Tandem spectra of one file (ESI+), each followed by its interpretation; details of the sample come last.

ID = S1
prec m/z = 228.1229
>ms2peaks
85.0322   25.0; 93.0697   25.0 [C7H9+]; 99.0434   21.6 [C5H7O2+];
105.0333   88.8 [C7H5O+]; 109.0573   17.2; 123.0692   20.7;
135.0336   26.7; 135.0822   25.0 [C9H11O+]; 141.0938   30.2;
149.0609   100.0 [C9H9O2+]; 165.0949   24.1; 167.1071   25.0 [C10H15O2+];
169.1237   27.6 [C10H17O2+]; 177.0620   28.4; 184.1350   18.1 [C10H18NO2+];
184.1736   36.2; 191.1427   16.4; 193.1228   31.0;
198.1187   23.3; 209.1151   19.0; 209.1510   22.4;
210.1069   18.1; 211.0959   43.1 [C11H15O4+]; 228.1264   22.4
Tentative composition C11H18NO4+. It comes off at 3.3 min.

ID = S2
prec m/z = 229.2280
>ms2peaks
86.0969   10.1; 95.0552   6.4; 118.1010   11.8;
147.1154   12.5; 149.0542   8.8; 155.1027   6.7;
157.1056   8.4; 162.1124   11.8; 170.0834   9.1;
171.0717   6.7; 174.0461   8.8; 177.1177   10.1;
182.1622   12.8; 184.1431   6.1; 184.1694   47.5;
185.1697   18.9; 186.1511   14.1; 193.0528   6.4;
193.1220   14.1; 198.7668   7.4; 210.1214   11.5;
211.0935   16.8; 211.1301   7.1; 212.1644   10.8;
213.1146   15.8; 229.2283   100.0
Ion formula C13H29N2O+; adduct and structure open. A better scan would help confirm this. It comes off at 3.2 min.

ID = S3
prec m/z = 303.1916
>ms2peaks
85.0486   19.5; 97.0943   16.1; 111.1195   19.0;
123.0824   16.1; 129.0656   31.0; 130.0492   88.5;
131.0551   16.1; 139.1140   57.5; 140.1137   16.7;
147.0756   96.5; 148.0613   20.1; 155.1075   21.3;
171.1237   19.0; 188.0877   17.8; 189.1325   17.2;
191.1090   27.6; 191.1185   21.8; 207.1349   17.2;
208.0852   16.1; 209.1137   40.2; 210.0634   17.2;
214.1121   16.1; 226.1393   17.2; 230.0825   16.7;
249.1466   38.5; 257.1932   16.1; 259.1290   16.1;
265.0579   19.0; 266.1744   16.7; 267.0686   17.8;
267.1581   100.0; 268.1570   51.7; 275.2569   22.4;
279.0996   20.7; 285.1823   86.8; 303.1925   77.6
Ion formula C14H27N2O5+; adduct and structure open. A better scan would help confirm this. It comes off at 3.2 min.

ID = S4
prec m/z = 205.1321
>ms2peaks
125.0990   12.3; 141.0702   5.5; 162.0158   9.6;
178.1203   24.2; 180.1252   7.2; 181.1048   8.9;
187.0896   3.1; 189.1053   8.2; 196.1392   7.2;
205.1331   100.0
Tentative composition C10H18N2NaO+. A better scan would help confirm this. It comes off at 3.2 min.

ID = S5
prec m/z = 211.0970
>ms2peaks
105.0341   36.8 [C7H5O+ benzoyl]; 106.0353   6.2; 149.0608   100.0 [C9H9O2+ (piece *CCOC(=O)c1ccccc1)];
150.0637   12.9; 150.1480   2.0; 151.0620   2.2;
169.0489   2.4; 175.1120   2.1; 211.0986   8.7 [precursor]
[M+H]+ of C11H14O4, probably 2-(2-Hydroxyethoxy)ethyl benzoate, O=C(OCCOCCO)c1ccccc1. Class: Benzene and substituted derivatives. A better scan would help confirm this. It comes off at 3.3 min.
Structure candidates for C11H14O4 [M+H]+, most likely first: 2-(2-Hydroxyethoxy)ethyl benzoate, O=C(OCCOCCO)c1ccccc1 0.76; other 0.24

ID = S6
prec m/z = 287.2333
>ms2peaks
85.0287   2.2; 127.1110   3.6; 184.1709   100.0 [C11H22NO+ (piece *CCCNC(=O)CCCCCCC)];
185.1725   12.0; 287.2341   32.8 [precursor]
[M+H]+ of C15H30N2O3, probably carboxymethyl-dimethyl-[3-(octanoylamino)propyl]azanium, CCCCCCCC(=O)NCCC[N+](C)(C)CC(=O)[O-]. A better scan would help confirm this. It comes off at 3.3 min.
Structure candidates for C15H30N2O3 [M+H]+, most likely first: carboxymethyl-dimethyl-[3-(octanoylamino)propyl]azanium, CCCCCCCC(=O)NCCC[N+](C)(C)CC(=O)[O-] 0.72; other 0.28

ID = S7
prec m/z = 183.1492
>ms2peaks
95.0513   9.6; 95.0901   12.5; 97.9918   11.2;
98.9740   8.3; 100.0767   34.2 [C5H10NO+]; 101.0793   9.2;
123.0427   7.9; 123.0803   12.5 [C8H11O+]; 124.0809   10.0;
137.1337   10.0; 141.9633   8.8; 142.0511   12.9;
148.9618   7.9; 151.0766   7.1; 155.0760   13.7;
156.0814   7.5; 156.0988   7.9; 156.1393   94.2 [C9H18NO+];
156.2058   9.2; 157.0382   7.9; 157.1181   10.0;
157.1422   12.9; 159.9733   12.9; 165.0873   15.8;
183.1511   100.0 [precursor]
Ion C10H19N2O+, likely [M+H]+ of C10H18N2O; structure open. A better scan would help confirm this. It comes off at 3.2 min.

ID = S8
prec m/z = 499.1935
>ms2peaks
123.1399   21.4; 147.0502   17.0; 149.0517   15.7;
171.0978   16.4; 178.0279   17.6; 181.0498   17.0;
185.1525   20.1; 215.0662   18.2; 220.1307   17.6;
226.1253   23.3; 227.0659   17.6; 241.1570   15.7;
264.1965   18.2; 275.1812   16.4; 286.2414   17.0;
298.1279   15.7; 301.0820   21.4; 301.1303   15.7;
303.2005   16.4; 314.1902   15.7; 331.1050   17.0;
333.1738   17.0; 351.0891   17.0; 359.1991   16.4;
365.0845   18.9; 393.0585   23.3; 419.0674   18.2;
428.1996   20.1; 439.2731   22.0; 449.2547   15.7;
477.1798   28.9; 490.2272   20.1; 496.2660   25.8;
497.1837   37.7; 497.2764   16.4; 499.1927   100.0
Tentative composition C25H32NaO9+. This ion alone may not settle the call. It comes off at 3.3 min.

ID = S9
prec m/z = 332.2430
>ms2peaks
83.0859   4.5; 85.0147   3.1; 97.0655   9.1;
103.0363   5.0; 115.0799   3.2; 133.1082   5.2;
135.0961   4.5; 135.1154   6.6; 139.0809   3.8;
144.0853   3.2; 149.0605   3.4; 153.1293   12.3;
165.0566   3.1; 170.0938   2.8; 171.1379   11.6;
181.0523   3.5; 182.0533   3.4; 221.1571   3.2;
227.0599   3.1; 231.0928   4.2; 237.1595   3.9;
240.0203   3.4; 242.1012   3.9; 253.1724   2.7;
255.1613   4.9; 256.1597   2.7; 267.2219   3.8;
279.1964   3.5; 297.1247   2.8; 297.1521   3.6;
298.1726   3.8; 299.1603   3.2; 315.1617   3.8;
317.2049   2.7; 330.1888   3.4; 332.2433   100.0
Low-mass fragments fit 153.1293 C10H17O+, 83.0859 C6H11+. Formula candidates: C17H34NO5+ 0.39. It comes off at 3.3 min.

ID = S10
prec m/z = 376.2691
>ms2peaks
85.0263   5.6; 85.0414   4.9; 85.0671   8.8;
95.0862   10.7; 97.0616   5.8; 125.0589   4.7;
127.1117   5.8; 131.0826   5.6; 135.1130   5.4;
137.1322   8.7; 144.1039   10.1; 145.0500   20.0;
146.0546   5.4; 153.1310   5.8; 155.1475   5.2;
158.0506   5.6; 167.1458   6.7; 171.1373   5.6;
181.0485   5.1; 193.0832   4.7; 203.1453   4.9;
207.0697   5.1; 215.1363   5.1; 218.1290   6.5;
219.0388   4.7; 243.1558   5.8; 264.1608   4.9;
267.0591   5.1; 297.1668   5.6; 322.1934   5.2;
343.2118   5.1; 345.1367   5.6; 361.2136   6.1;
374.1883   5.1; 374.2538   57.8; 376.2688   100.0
Low-mass fragments fit 95.0862 C7H11+, 85.0414 C3H5N2O+. It comes off at 3.3 min.

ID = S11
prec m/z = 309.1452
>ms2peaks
97.0573   5.2; 99.1027   7.0; 107.0492   5.4 [C7H7O+];
109.1050   5.8; 113.0599   15.0 [C6H9O2+]; 117.0923   7.6 [C6H13O2+];
121.0399   6.2 [C6H5N2O+]; 121.0997   6.8 [C9H13+]; 122.0461   7.4 [C3H8NO4+];
156.0613   6.6; 156.0989   5.8; 159.0911   5.8 [C10H11N2+];
163.1125   5.0 [C11H15O+]; 169.1236   7.2 [C10H17O2+]; 183.1013   6.2 [C10H15O3+];
185.1523   6.0; 189.1270   6.4 [C13H17O+]; 191.1590   5.2;
209.1206   9.6; 237.0887   5.0 [C11H13N2O4+]; 237.1439   4.6;
245.1283   4.6 [C14H17N2O2+]; 249.1091   5.4; 250.1141   6.0;
257.0973   4.6; 264.0686   6.0; 273.1317   5.8;
275.0652   5.0; 288.0228   6.8; 290.1967   4.6;
291.0901   4.8; 291.1339   100.0 [C15H19N2O4+]; 292.1400   26.6;
293.1352   5.4; 307.1506   7.6; 309.1447   82.0 [precursor]
Ion C15H21N2O5+, likely [M+H]+ of C15H20N2O5; structure open. A better scan would help confirm this. It comes off at 3.2 min.

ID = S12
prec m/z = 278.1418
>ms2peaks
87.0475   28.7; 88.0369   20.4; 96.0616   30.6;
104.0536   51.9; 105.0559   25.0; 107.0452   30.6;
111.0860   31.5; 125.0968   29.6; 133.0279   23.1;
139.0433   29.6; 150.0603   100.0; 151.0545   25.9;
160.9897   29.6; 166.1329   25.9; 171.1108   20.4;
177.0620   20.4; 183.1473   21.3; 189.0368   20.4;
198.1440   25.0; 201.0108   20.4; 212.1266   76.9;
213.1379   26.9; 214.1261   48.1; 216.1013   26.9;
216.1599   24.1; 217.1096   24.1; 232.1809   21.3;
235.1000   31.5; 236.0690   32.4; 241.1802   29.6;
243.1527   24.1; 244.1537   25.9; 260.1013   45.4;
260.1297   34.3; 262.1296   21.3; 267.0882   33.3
Tentative composition C12H24NO4S+. It comes off at 3.2 min.

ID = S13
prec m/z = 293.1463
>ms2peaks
85.0192   8.4; 97.1027   7.2 [C7H13+]; 110.1016   5.9;
111.0796   6.1; 115.0798   6.7; 116.1182   8.6;
121.0373   9.2 [C4H6N2NaO+]; 121.0954   3.9 [C4H13N2O2+]; 125.1212   7.8;
130.0721   7.2; 135.9399   6.7; 152.0227   6.4;
160.0924   10.9; 162.0157   5.3 [C6H5NNaO3+]; 169.0392   9.5;
169.0608   21.2; 169.1210   6.4; 170.0572   8.4;
197.1303   6.7 [C10H17N2O2+]; 199.1458   3.9 [C10H19N2O2+]; 211.0965   8.4;
216.1040   5.6 [C13H14NO2+]; 217.1299   7.8 [C11H18N2NaO+]; 229.1445   7.0 [C12H21O4+];
246.1084   7.0 [C12H17NNaO3+]; 259.1707   5.9; 275.1116   6.7;
276.1199   8.1 [C13H19NNaO4+]; 276.1696   5.0; 277.0705   10.0;
277.1492   7.5; 278.1389   5.6; 282.0417   4.2;
282.1186   8.1; 285.0799   4.7; 293.1480   100.0 [precursor]
Ion C13H22N2NaO4+, likely [M+Na]+ of C13H22N2O4; structure open. Class: Carboxylic acids and derivatives. This ion alone may not settle the call. It comes off at 3.2 min.

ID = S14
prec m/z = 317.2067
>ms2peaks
81.0687   20.1 [C6H9+]; 83.0627   19.5; 84.0488   19.5;
93.0715   21.4 [C7H9+]; 95.0842   20.8 [C7H11+]; 102.0566   21.4 [C4H8NO2+];
105.0395   21.4; 107.0493   99.4 [C7H7O+]; 107.0927   23.4;
111.0831   29.9; 111.1153   22.7 [C8H15+]; 129.0643   33.1 [C5H9N2O2+];
130.0495   100.0 [C5H8NO3+]; 133.0673   29.9; 135.0497   20.8;
135.1159   40.9 [C10H15+]; 143.1068   18.8 [C8H15O2+]; 146.0761   20.8;
147.0782   72.7 [C5H11N2O3+]; 161.0982   43.5; 170.1507   27.3;
173.1302   20.1 [C8H17N2O2+]; 180.1357   27.9; 181.0510   20.8;
183.0986   18.8 [C5H15N2O5+]; 187.1098   38.3; 211.0720   20.8;
281.0934   24.7; 281.1532   46.8; 282.1730   26.0 [C15H24NO4+];
297.1038   22.7; 297.2308   23.4; 299.1962   93.5 [C15H27N2O4+];
300.2050   49.3; 307.0789   20.8; 317.2052   50.0 [precursor]
Tentative composition C15H29N2O5+. It comes off at 3.2 min.

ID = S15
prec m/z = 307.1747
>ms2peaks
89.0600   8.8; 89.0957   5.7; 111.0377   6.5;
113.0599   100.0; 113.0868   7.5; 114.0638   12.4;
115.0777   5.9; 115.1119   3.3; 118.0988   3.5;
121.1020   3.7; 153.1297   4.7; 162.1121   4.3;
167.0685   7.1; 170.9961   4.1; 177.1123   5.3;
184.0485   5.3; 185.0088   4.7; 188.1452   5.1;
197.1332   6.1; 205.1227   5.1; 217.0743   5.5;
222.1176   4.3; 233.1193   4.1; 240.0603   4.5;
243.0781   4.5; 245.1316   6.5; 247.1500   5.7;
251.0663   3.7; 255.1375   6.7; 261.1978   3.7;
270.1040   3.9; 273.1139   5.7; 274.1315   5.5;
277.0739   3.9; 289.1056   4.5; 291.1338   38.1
Low-mass fragments fit 89.0957 C5H13O+, 89.0600 C4H9O2+. It comes off at 3.2 min.

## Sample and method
Species: Homo sapiens
Mass spectrometer: maXis
Study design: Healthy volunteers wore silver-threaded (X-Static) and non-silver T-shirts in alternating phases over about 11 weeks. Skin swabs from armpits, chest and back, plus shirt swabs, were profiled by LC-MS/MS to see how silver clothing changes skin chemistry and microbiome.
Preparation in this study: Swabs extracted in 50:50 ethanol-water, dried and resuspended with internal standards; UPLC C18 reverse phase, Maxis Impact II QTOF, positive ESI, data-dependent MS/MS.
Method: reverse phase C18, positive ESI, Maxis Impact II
Time: Week 10
Material: skin swab, armpit
Clinical group: healthy
Project: Lululemon clothes study
Keywords: clothes, beauty
